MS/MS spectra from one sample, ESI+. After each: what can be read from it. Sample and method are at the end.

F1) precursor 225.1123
55.0547 215 C4H7+;
69.0702 376 C5H9+;
81.0701 382 C6H9+;
83.0857 310 C6H11+;
95.0855 497 C7H11+;
97.1012 333 C7H13+;
107.0855 261 C8H11+;
109.1012 416 C8H13+;
119.0856 351 C9H11+;
123.0442 439 C7H7O2+;
123.1168 285 C9H15+;
133.1012 509 C10H13+ (loss of C2H4O4);
147.1169 310 C11H15+ (loss of CH2O4);
165.1638 237;
179.1066 805 C11H15O2+ (loss of CH2O2);
189.1639 999;
207.1744 519;
225.1122 252 precursor
Best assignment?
C12H17O4+; most likely C12H16O4 as [M+H]+. No structure assigned. Eluted at 268 s.

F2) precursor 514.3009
81.0700 690 C6H9+;
93.0698 376 C7H9+;
95.0855 579 C7H11+;
105.0698 462 C8H9+;
107.0856 567 C8H11+;
109.1012 417 C8H13+;
119.0855 696 C9H11+;
121.1012 999 C9H13+;
123.1168 369 C9H15+;
133.1011 546 C10H13+;
135.1166 341 C10H15+;
147.1168 344 C11H15+;
149.1327 284 C11H17+;
159.1168 284 C12H15+;
161.1325 613 C12H17+;
189.1637 758 C14H21+;
229.1950 584 C17H25+;
303.2312 566 C20H31O2+
Identity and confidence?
C26H44NO9+; most likely C26H40O9 as [M+NH4]+. No structure assigned. This ion alone may not settle the call. Eluted at 301 s.

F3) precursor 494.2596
69.0702 206 C5H9+;
81.0701 49 C6H9+;
83.0856 92 C6H11+;
97.0648 85 C6H9O+;
101.0234 74 C4H5O3+;
107.0855 78 C8H11+;
109.1012 183 C8H13+;
115.0754 999 C6H11O2+;
133.1012 339 C10H13+;
137.0961 108 C9H13O+;
141.1275 60 C9H17O+;
151.1118 246 C10H15O+;
165.0911 252 C10H13O2+;
169.1223 436 C10H17O2+;
183.1017 200 C10H15O3+;
187.1329 250 C10H19O3+;
201.1120 115 C10H17O4+;
283.1906 83 C16H27O4+
Best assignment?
C22H40NO11+; most likely C22H36O11 as [M+NH4]+. No structure assigned. Eluted at 262 s.

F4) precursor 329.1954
67.0546 230 C5H7+;
81.0699 314 C6H9+;
85.0284 344 C4H5O2+;
85.1010 225 C6H13+;
93.0699 260 C7H9+;
95.0855 391 C7H11+;
107.0855 238 C8H11+;
109.1011 358 C8H13+;
113.0960 229 C7H13O+;
121.1010 273 C9H13+;
123.1168 208 C9H15+;
135.0802 238 C9H11O+;
149.0961 124 C10H13O+;
163.1484 429 C12H19+;
187.1488 400 C14H19+;
205.1585 313 C14H21O+;
223.1696 999 C14H23O2+;
269.1735 193
What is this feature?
Ion formula probably C17H29O6+. Eluted at 306 s.

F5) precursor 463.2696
81.0700 641 C6H9+;
85.0285 284 C4H5O2+;
93.0699 363 C7H9+;
95.0855 516 C7H11+;
107.0854 398 C8H11+;
109.1011 473 C8H13+;
119.0856 404 C9H11+;
121.1013 391 C9H13+;
133.1012 280 C10H13+;
135.1167 304 C10H15+;
141.0182 279 C6H5O4+;
147.1169 322 C11H15+;
159.1170 406 C12H15+;
161.1329 388 C12H17+;
187.1478 283 C14H19+;
209.1168 347 C12H17O3+;
213.1638 302 C16H21+;
269.2266 999 C20H29+
Best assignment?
Ion formula probably C26H39O7+. Eluted at 265 s.

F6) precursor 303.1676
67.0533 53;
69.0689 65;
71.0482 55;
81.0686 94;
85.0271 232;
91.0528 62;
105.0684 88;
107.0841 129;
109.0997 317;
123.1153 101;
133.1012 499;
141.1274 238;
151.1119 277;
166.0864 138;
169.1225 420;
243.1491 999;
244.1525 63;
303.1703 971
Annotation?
By mass alone: 169.1225 C10H17O2+, 151.1119 C10H15O+, 141.1274 C9H17O+, 133.1012 C10H13+. No confident formula. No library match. Eluted at 274 s.

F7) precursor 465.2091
76.0395 84;
81.0701 184 C6H9+;
95.0856 154 C7H11+;
107.0858 120 C8H11+;
109.1013 136 C8H13+;
119.0859 99 C9H11+;
121.1011 98 C9H13+;
133.1015 85 C10H13+;
147.1165 100 C11H15+;
161.1325 101 C12H17+;
235.1697 111 C15H23O2+;
269.2270 95 C20H29+;
270.2311 150;
271.1904 85 C15H27O4+;
289.1771 999 C16H26NaO3+;
290.1795 82;
304.1173 122;
406.1754 121
What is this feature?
Ion formula probably C22H34NaO9+. Eluted at 263 s.

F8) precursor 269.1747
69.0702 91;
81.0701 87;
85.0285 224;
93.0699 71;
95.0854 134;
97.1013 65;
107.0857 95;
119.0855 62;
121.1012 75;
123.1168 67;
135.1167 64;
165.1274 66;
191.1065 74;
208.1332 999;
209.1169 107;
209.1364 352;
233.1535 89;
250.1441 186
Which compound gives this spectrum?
Ion formula probably C15H25O4+. Some main peaks are unassigned, so the spectrum may be mixed. Eluted at 284 s.

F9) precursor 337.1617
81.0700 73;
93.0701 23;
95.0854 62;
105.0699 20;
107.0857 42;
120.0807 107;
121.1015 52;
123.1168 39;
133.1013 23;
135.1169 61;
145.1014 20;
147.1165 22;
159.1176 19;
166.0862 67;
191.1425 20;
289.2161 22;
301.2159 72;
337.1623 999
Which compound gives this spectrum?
By mass alone: 147.1165 C11H15+, 145.1014 C11H13+, 135.1169 C10H15+, 133.1013 C10H13+, 123.1168 C9H15+, 121.1015 C9H13+, 120.0807 C8H10N+, 107.0857 C8H11+, 105.0699 C8H9+, 95.0854 C7H11+, 93.0701 C7H9+, 81.0700 C6H9+. Often a marker: 120.0807 (phenylalanine immonium); isomers are possible. No confident formula. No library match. Eluted at 282 s.

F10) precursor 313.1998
69.0703 200 C5H9+;
71.0494 222 C4H7O+;
81.0700 691 C6H9+;
83.0854 132 C6H11+;
85.0282 406 C4H5O2+;
95.0854 999 C7H11+;
99.0441 207 C5H7O2+;
105.0700 125 C8H9+;
119.0855 354 C9H11+;
121.1012 232 C9H13+;
123.1167 138 C9H15+;
133.1011 281 C10H13+;
135.1166 211 C10H15+;
137.1330 125 C10H17+;
151.1481 256 C11H19+;
161.1324 797 C12H17+;
179.1431 467 C12H19O+;
197.1542 115 C12H21O2+
Identity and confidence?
Ion formula probably C17H29O5+. Eluted at 302 s.

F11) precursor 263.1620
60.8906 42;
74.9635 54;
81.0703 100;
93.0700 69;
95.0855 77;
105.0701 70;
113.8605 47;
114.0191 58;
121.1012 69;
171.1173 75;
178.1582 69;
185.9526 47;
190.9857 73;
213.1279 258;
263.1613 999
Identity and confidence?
Composition C14H24NaO3+; not identified further. This ion alone may not settle the call. Eluted at 303 s.

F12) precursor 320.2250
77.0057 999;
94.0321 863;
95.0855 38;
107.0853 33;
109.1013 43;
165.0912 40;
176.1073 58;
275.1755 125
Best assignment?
Candidate ion formulas, none certain: C16H34NO3S+, score 0.51. If right, neutral C16H33NO3S, [M+H]+. Assuming C16H34NO3S+: assigned ions: 109.1013 C8H13+, 94.0321 C2H8NOS+, 77.0057 C2H5OS+. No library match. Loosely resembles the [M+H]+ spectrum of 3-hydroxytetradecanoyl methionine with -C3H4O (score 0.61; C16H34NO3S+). Eluted at 288 s.

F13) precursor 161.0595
79.0543 51 C6H7+ (loss of C4H2O2);
84.9598 76;
98.0235 77;
105.0697 93 C8H9+ (loss of C2O2);
113.9640 30;
118.0411 78;
132.9693 126;
133.0647 947 C9H9O+ (loss of CO);
134.0687 52;
138.0341 142;
139.0294 74;
150.9799 67;
161.0597 999 precursor
What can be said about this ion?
Ion formula probably C10H9O2+. May be an in-source fragment. Eluted at 288 s.

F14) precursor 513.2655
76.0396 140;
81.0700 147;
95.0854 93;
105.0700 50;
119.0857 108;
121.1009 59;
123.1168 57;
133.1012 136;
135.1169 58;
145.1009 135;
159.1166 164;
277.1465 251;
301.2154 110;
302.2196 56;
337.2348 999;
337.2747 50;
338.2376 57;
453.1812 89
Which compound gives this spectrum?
Precursor loses C6H8O6 to 337.2348. By mass alone: 159.1166 C12H15+, 145.1009 C11H13+, 135.1169 C10H15+, 133.1012 C10H13+, 123.1168 C9H15+, 121.1009 C9H13+, 119.0857 C9H11+, 105.0700 C8H9+, 95.0854 C7H11+, 81.0700 C6H9+, 76.0396 C2H6NO2+. No confident formula. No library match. Eluted at 295 s.

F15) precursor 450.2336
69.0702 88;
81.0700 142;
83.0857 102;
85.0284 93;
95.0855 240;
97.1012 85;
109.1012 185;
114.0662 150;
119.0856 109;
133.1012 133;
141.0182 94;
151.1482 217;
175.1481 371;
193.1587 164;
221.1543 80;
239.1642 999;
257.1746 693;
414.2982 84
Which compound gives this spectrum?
Candidate ion formulas, none certain: C20H36NO10+, score 0.81. Assuming C20H36NO10+: main product ions: 257.1746 C14H25O4+, 239.1642 C14H23O3+, 221.1543 C14H21O2+, 193.1587 C13H21O+, 175.1481 C13H19+, 151.1482 C11H19+, 141.0182 C6H5O4+, 133.1012 C10H13+, 119.0856 C9H11+, 109.1012 C8H13+, 97.1012 C7H13+, 95.0855 C7H11+, 85.0284 C4H5O2+, 83.0857 C6H11+, 81.0700 C6H9+, 69.0702 C5H9+. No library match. Eluted at 278 s.

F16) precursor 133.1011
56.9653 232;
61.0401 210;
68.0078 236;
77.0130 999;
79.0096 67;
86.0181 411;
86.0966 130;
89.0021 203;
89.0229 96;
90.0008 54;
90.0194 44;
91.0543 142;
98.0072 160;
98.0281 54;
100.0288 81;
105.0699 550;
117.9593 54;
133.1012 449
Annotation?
Precursor loses C2H4 to 105.0699, C3H6 to 91.0543. By mass alone: 105.0699 C8H9+, 91.0543 C7H7+. No confident formula. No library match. Eluted at 274 s.

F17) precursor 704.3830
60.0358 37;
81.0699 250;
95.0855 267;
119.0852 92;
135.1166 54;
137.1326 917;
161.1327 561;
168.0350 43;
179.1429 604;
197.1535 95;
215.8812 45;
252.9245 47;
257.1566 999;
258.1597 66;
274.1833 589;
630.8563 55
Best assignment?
By mass alone: 161.1327 C12H17+, 137.1326 C10H17+, 135.1166 C10H15+, 119.0852 C9H11+, 95.0855 C7H11+, 81.0699 C6H9+. Candidate ion formulas, none certain: C38H58NO9S+, score 0.12. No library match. Eluted at 271 s.

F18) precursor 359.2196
60.0812 47;
67.0546 39 C5H7+;
81.0700 159 C6H9+;
82.0734 24;
85.0284 55 C4H5O2+;
95.0856 176 C7H11+;
96.0890 22;
123.1169 15 C9H15+;
137.1325 115 C10H17+;
138.1360 23;
145.0499 15 C6H9O4+;
155.1431 89 C10H19O+;
156.1469 22;
161.1330 14 C12H17+;
200.1075 14;
205.0837 188 C10H14NaO3+;
206.0874 13;
359.2202 999 precursor
Identity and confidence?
C20H32NaO4+; most likely C20H32O4 as [M+Na]+. No structure assigned. This ion alone may not settle the call. Eluted at 279 s.

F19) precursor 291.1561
55.0548 27 C4H7+;
67.0548 33 C5H7+;
69.0703 32 C5H9+;
81.0701 116 C6H9+;
95.0853 97 C7H11+;
97.1012 37 C7H13+;
109.1015 28 C8H13+;
121.0653 29 C8H9O+;
121.1009 38 C9H13+;
123.1168 95 C9H15+;
133.1013 45 C10H13+;
135.1167 41 C10H15+;
143.0941 32;
145.1013 50 C11H13+;
147.1162 31 C11H15+;
166.0867 215;
273.1850 50;
291.1563 999 precursor
What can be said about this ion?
Ion formula probably C15H24NaO4+. This scan alone may not settle the call. Eluted at 288 s.

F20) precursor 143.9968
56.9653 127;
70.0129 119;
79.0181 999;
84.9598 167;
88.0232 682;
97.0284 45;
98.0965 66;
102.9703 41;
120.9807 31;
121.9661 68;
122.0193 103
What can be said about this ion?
By mass alone: 79.0181 C5H3O+. No confident formula. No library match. Eluted at 283 s.

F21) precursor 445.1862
69.0337 122 C4H5O+;
81.0700 45 C6H9+;
85.0285 48 C4H5O2+;
95.0854 56 C7H11+;
109.1012 46 C8H13+;
111.0439 48 C6H7O2+;
111.1165 62 C8H15+;
119.0855 999 C9H11+;
123.0439 74 C7H7O2+;
129.1271 68 C8H17O+;
133.0648 95 C9H9O+;
135.0802 64 C9H11O+;
147.0652 68 C6H11O4+;
149.0600 119 C9H9O2+;
162.1123 56;
209.1166 86 C12H17O3+
Best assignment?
C24H29O8+; most likely C24H28O8 as [M+H]+. No structure assigned. Eluted at 278 s.

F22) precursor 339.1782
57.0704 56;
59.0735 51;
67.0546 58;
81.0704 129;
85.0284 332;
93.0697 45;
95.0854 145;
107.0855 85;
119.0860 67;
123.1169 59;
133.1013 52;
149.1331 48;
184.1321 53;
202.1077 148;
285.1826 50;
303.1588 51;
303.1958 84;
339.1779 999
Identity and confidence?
By mass alone: 149.1331 C11H17+, 133.1013 C10H13+, 123.1169 C9H15+, 119.0860 C9H11+, 107.0855 C8H11+, 95.0854 C7H11+, 93.0697 C7H9+, 85.0284 C4H5O2+, 81.0704 C6H9+, 67.0546 C5H7+, 57.0704 C4H9+. No confident formula. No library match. Eluted at 291 s.

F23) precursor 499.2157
81.0699 141 C6H9+;
95.0853 131 C7H11+;
133.1015 99 C10H13+;
145.1011 171 C11H13+;
147.0442 129 C9H7O2+;
151.0754 859 C9H11O2+;
161.0598 256 C10H9O2+;
163.0754 234 C10H11O2+;
165.0911 97 C10H13O2+;
167.0703 733 C9H11O3+;
191.1067 264 C12H15O2+;
289.1791 432 C18H25O3+;
309.2574 240;
310.2604 109;
323.1829 999 C16H28NaO5+;
337.2523 112;
355.2632 170;
480.2782 137
Which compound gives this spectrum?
C22H36NaO11+; most likely C22H36O11 as [M+Na]+. No structure assigned. This ion alone may not settle the call. Eluted at 263 s.

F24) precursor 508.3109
67.0546 128 C5H7+;
71.0858 77 C5H11+;
81.0700 252 C6H9+;
85.1012 100 C6H13+;
95.0856 223 C7H11+;
99.0805 139 C6H11O+;
109.1013 111 C8H13+;
113.0960 144 C7H13O+;
121.1011 89 C9H13+;
123.1167 91 C9H15+;
133.1011 87 C10H13+;
141.0178 121 C6H5O4+;
147.1167 76 C11H15+;
163.1479 106 C12H19+;
261.2210 90 C18H29O+;
279.2314 999 C18H31O2+;
280.2347 85;
297.2416 165 C18H33O3+
Best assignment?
C24H46NO10+; most likely C24H42O10 as [M+NH4]+. No structure assigned. This scan alone may not settle the call. Eluted at 281 s.
Ranked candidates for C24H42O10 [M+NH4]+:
  12-Hydroxy-13-O-glucuronoside-octadec-9Z-enoate, CCCCCC(O)C(CC=CCCCCCCCC(=O)O)OC1OC(C(=O)O)C(O)C(O)C1O (0.08)
  12-O-Glucuronoside-13-hydroxyoctadec-9Z-enoate, CCCCCC(OC1OC(C(=O)O)C(O)C(O)C1O)C(O)CC=CCCCCCCCC(=O)O (0.08)
  9-Hydroxy-10-O-glucuronoside-12Z-octadecenoate, CCCCCC=CCC(OC1OC(C(=O)O)C(O)C(O)C1O)C(O)CCCCCCCC(=O)O (0.04)
  10-Hydroxy-octadec-12Z-enoate-9-glucuronide, CCCCCC=CCC(O)C(CCCCCCCC(=O)O)OC1OC(C(=O)O)C(O)C(O)C1O (0.03)
  other (0.77)

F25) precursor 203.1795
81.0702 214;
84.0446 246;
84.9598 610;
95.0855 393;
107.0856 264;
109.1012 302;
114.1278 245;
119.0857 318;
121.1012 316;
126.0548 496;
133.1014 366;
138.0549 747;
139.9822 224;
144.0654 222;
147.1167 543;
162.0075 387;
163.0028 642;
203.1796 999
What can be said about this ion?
Composition C15H23+; not identified further. Eluted at 279 s.

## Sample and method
Sample origin: Homo sapiens
Instrument: Q Exactive
Study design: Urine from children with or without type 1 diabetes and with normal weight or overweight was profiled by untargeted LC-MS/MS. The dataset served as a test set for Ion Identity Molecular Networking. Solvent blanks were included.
Method: C18 RP-UHPLC, positive mode, Q Exactive
Material: urine
Study: IIN - Seed Urine Data
MassIVE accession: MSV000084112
